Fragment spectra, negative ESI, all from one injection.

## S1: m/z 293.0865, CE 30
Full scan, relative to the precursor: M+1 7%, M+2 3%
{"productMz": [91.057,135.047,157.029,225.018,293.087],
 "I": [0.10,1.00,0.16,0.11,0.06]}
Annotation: Formula candidates: C15H17O4S- (89% of fragment height). Observed at 570 s.

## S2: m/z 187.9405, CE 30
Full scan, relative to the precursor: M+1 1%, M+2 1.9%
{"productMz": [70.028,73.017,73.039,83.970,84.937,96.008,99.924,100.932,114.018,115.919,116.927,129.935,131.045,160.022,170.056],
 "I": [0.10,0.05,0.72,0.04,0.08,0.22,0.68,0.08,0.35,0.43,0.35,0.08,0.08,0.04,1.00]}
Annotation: Likely metal adduct ion. (p = 0.68). Observed at 572 s.

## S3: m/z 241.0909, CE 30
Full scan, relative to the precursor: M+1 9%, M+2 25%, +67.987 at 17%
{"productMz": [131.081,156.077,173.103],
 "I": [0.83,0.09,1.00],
 "ion": ["C5H11N2O2-","C6H10N3O2- (C3H3NO2 lost)",""]}
Annotation: [M-H]- of C9H14N4O4; probably Histidylserine, NC(Cc1c[nH]cn1)C(=O)NC(CO)C(=O)O or a near isomer. Class: Carboxylic acids and derivatives. This scan alone may not settle the call. (p = 0.84). Observed at 575 s.
Structure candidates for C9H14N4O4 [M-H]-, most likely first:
Histidylserine, NC(Cc1c[nH]cn1)C(=O)NC(CO)C(=O)O: 46%
something else: 54%

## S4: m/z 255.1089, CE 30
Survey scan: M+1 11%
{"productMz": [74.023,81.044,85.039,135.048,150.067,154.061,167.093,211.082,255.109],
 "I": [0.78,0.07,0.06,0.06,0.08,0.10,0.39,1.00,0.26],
 "ion": ["C2H4NO2-","C4H5N2-","C3H5N2O-","","C7H8N3O-","C6H8N3O2-","C7H11N4O- (C3H4O3 lost)","C8H11N4O3- (C2H4O lost)","C10H15N4O4- precursor"]}
Annotation: [M-H]- of C10H16N4O4; a weak lead is Histidylthreonine, CC(O)C(NC(=O)C(N)Cc1c[nH]cn1)C(=O)O or something close to it. Class: Carboxylic acids and derivatives. (p = 0.69). Observed at 576 s.
Structure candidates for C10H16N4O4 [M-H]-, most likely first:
Histidylthreonine, CC(O)C(NC(=O)C(N)Cc1c[nH]cn1)C(=O)O: 69%
something else: 31%

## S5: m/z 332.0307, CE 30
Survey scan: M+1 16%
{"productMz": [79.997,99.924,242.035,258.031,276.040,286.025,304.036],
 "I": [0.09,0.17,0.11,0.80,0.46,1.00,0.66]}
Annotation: Formula candidates: C15H11NO6P- (91% of fragment height); C14H10N3O5S- (91% of fragment height). Losses from the precursor: CO to 304.036, CH2O2 to 286.025, C2H2O3 to 258.031. Observed at 580 s.

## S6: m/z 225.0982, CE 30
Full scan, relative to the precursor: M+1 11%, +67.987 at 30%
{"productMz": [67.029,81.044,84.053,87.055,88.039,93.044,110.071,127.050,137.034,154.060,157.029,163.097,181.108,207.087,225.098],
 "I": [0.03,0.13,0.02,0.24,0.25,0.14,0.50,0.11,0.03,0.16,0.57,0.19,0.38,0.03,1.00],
 "ion": ["C3H3N2-","C4H5N2-","","C3H7N2O-","C3H6NO2-","C5H5N2-","C5H8N3-","C5H7N2O2- (C4H6N2O lost)","C6H5N2O2- (C3H8N2O lost)","C6H8N3O2- (C3H5NO lost)","","C8H11N4- (CH2O3 lost)","C8H13N4O- (CO2 lost)","C9H11N4O2- (H2O lost)","C9H13N4O3- precursor"]}
Annotation: C9H13N4O3-; most likely C9H14N4O3 as [M-H]-. No structure assigned. Class: Carboxylic acids and derivatives. (p = 0.97). Observed at 581 s.
Structure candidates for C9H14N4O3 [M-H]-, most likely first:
Alanylhistidine, CC(N)C(=O)NC(Cc1cnc[nH]1)C(=O)O: 42%
Carnosine, NCCC(=O)NC(Cc1cnc[nH]1)C(=O)O: 34%
something else: 24%

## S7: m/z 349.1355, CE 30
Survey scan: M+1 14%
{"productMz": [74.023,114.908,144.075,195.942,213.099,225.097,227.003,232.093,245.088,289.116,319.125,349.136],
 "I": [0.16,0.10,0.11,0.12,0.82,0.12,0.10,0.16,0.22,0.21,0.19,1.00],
 "ion": ["C2H4NO2-","","C5H10N3O2-","","","","","C8H14N3O5-","C8H13N4O5-","C10H17N4O6- (C2H4O2 lost)","C11H19N4O7- (CH2O lost)","C12H21N4O8- precursor"]}
Annotation: Ion formula probably C12H21N4O8-. Another ion of the same compound would help confirm this. (p = 0.61). Observed at 582 s.

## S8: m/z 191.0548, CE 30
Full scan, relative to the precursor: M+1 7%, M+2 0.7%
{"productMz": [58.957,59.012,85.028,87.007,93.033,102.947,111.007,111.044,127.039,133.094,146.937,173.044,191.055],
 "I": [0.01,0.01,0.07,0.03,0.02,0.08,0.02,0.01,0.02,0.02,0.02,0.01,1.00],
 "ion": ["","C2H3O2-","C4H5O2-","C3H3O3-","C6H5O- (CH6O5 lost)","","C5H3O3- (C2H8O3 lost)","C6H7O2- (CH4O4 lost)","C6H7O3- (CH2O2 + H2O lost)","","","C7H9O5- (H2O lost)","C7H11O6- precursor"]}
Annotation: Ion formula C7H11O6-; adduct and structure open. Class: Organooxygen compounds. (p = 1.00). Observed at 585 s.

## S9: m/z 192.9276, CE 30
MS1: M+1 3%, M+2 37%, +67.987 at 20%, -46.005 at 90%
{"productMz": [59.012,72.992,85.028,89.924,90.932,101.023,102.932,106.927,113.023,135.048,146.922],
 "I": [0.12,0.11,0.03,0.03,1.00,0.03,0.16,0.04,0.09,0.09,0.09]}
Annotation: No annotation. Observed at 590 s.

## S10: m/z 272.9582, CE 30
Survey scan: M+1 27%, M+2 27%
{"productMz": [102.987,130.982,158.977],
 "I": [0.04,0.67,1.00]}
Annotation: Likely inorganic or metal-containing ion. (p = 0.80). Observed at 606 s.

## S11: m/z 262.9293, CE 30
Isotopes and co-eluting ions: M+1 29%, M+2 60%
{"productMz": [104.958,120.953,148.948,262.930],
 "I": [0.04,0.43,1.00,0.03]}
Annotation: Likely inorganic or metal-containing ion. (p = 0.80). Observed at 607 s.

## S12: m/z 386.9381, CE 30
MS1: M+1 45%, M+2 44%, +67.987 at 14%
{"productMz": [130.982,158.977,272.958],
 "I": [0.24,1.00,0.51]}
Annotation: Likely inorganic or metal-containing ion. (p = 0.80). Observed at 607 s.

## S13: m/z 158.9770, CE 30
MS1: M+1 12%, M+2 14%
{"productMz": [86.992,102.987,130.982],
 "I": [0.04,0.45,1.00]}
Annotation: Reads as magnesium adduct ion (MgC3H3O6-). (p = 0.86). Observed at 608 s.

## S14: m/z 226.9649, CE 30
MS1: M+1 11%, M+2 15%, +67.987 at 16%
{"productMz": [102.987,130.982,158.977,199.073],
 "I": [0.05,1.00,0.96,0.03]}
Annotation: Likely inorganic or metal-containing ion. This scan alone may not settle the call. (p = 0.78). Observed at 610 s.

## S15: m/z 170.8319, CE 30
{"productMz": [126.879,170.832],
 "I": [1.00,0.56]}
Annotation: Likely inorganic or metal-containing ion. (p = 0.65) The spectrum may be mixed. Observed at 617 s.

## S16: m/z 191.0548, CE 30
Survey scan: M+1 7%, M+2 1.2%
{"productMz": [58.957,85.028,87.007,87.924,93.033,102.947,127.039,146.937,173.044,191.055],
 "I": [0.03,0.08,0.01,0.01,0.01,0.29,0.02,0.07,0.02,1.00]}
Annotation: Ion formula C7H11O6-; adduct and structure open. Observed at 619 s.

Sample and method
Organism or sample type: Homo sapiens
Mass spectrometer: Thermo Q Exactive Plus Orbitrap
Sample metadata: time: time point 19; material: jejunum lumen supernatant; method: HILIC, negative mode; factor: Time point 19
Study: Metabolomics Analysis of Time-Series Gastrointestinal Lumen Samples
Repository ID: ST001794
